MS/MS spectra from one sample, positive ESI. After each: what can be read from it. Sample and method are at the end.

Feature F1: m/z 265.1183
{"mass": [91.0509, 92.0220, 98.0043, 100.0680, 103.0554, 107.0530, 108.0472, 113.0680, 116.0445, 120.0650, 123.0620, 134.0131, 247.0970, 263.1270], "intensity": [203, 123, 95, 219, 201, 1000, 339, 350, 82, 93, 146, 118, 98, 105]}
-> Low-mass fragments fit 120.0650 C4H10NO3+, 103.0554 C8H7+. No formula scored well. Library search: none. It comes off at 229 s.

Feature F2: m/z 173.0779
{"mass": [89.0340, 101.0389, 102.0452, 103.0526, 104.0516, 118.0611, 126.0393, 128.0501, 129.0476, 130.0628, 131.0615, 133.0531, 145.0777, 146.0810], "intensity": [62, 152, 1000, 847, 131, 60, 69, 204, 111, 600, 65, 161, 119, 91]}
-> No formula scored well. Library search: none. It comes off at 235 s.

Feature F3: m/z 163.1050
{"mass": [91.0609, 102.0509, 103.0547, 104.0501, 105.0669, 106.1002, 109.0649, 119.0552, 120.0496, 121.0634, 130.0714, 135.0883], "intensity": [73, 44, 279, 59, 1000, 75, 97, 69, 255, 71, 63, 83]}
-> No formula scored well. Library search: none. It comes off at 239 s.

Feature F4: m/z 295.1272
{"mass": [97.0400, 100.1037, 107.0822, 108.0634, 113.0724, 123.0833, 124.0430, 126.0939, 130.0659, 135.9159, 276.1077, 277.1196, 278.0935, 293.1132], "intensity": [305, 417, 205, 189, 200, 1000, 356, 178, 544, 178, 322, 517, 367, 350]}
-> Low-mass fragments fit 130.0659 C9H8N+, 97.0400 C4H5N2O+. No formula scored well. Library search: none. It comes off at 241 s.

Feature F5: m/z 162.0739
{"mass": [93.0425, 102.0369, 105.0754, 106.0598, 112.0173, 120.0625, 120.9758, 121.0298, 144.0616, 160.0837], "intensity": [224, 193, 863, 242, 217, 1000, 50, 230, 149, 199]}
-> Precursor loses H2O to 144.0616, C2H2O to 120.0625. No formula scored well. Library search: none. It comes off at 249 s.

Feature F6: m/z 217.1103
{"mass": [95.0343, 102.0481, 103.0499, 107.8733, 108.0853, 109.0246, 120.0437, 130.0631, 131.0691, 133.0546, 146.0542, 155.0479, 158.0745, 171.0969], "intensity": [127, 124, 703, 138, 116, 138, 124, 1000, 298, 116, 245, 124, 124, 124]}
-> No formula scored well. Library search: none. It comes off at 250 s.

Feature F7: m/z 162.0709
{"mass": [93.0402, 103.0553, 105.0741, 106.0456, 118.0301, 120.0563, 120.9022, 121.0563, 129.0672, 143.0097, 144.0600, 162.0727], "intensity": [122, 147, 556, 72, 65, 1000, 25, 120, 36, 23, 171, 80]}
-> Precursor loses H2O to 144.0600. No formula scored well. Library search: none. It comes off at 257 s.

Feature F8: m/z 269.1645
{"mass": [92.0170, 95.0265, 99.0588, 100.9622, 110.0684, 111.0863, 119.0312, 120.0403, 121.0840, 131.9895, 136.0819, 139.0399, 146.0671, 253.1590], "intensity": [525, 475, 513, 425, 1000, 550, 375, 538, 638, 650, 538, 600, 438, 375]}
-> No formula scored well. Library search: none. It comes off at 258 s.

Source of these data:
Instrument: micrOTOF-Q II
Preparation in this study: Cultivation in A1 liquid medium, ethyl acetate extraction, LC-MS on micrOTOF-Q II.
Extract: ethyl acetate
Material: culture extract
Medium: A1 liquid medium
Run type: medium control
Data set: Dataset Creation from GNPS Molcular Networking - LOTE03
MassIVE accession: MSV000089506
